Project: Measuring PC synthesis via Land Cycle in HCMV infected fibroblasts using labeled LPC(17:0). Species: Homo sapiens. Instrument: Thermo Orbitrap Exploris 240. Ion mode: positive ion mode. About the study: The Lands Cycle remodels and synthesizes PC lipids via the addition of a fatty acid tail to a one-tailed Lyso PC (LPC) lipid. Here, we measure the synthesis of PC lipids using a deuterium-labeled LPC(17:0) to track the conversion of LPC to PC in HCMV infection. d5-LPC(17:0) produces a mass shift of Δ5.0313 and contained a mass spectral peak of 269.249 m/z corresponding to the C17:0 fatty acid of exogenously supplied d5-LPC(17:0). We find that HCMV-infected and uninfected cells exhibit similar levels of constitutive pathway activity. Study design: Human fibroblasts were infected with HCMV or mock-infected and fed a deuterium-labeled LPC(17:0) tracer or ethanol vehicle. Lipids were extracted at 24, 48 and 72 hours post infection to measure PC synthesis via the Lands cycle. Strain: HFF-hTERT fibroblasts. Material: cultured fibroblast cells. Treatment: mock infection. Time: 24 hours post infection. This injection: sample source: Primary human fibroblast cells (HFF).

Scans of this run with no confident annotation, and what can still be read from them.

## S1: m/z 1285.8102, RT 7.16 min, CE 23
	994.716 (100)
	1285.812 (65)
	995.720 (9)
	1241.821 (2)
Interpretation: C65H118N2NaO21+; most likely C65H118N2O21 as [M+Na]+. No structure assigned. Likely class: Sphingolipids.
Chance of each structure for C65H118N2O21 [M+Na]+: GM3 d18:1/24:1, CCCCCCCCC=CCCCCCCCCCCCCCC(=O)NC(COC1OC(CO)C(OC2OC(CO)C(O)C(OC3(C(=O)O)CC(O)C(NC(C)=O)C(C(O)C(O)CO)O3)C2O)C(O)C1O)C(O)C=CCCCCCCCCCCCCC, p=19% | CCCCCC=CC=CCCCCCCCCCCCCC(=O)NC(COC1OC(CO)C(OC2OC(CO)C(O)C(OC3(C(=O)O)CC(O)C(NC(C)=O)C(C(O)C(O)CO)O3)C2O)C(O)C1O)C(O)CCCCCCCCCCCCCCCCC, p=6% | CCCCCCC=CCCCCCCCCCC(=O)NC(COC1OC(CO)C(OC2OC(CO)C(O)C(OC3(C(=O)O)CC(O)C(NC(C)=O)C(C(O)C(O)CO)O3)C2O)C(O)C1O)C(O)C=CCCCCCCCCCCCCCCCCCCC, p=5% | other, p=70%

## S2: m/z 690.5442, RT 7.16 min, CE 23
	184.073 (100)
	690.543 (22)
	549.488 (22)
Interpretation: A weak lead: PC O-30:1, C38H77NO7P, [M]+.
Peak formulas, by exact mass: m/z 184.073 C5H15NO4P+ | m/z 549.488 C35H65O4+ | m/z 690.543 precursor

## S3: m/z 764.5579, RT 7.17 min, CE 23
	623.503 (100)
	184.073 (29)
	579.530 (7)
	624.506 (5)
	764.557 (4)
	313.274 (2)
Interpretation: Likely the lipid PC O-36:6 (C44H78NO7P, [M+H]+). This scan alone may not settle the call. The spectrum may be mixed.
Peak formulas, by exact mass: m/z 184.073 C5H15NO4P+ | m/z 764.557 precursor

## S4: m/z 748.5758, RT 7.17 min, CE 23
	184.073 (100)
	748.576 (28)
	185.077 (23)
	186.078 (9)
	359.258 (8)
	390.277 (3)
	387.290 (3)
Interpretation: Lipid PC 33:1 (C41H80NO8P, [M+H]+); chains and positions are not fixed. The selected precursor is its M+2 isotope peak.

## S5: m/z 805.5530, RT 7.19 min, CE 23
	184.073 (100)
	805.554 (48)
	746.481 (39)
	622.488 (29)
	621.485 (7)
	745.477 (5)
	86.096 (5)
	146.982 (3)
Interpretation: The ion is C44H80NNaO8P+. The selected precursor is its M+1 isotope peak.

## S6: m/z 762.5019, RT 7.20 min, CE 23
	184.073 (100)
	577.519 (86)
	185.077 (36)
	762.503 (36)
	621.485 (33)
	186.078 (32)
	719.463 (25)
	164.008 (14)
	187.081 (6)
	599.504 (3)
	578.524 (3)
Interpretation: Tentative composition C41H74NNaO8P+. The spectrum may be mixed.
Peak formulas, by exact mass: m/z 164.008 C2H8NNaO4P+ | m/z 577.519 C37H69O4+ | m/z 621.485 C39H66NaO4+ | m/z 719.463 C39H69NaO8P+ (loss of C2H5N) | m/z 762.503 precursor

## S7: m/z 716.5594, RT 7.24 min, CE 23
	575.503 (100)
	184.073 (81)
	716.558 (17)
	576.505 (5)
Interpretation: Likely the lipid PC O-32:2 (C40H78NO7P, [M+H]+). The spectrum may be mixed.
Peak formulas, by exact mass: m/z 184.073 C5H15NO4P+ | m/z 575.503 C37H67O4+ | m/z 716.558 precursor

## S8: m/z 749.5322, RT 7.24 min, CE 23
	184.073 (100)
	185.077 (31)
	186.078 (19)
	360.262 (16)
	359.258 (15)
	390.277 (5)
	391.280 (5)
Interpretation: The ion is C43H75NO7P+. Likely class: Glycerophospholipids. The selected precursor is its M+1 isotope peak. The spectrum may be mixed.
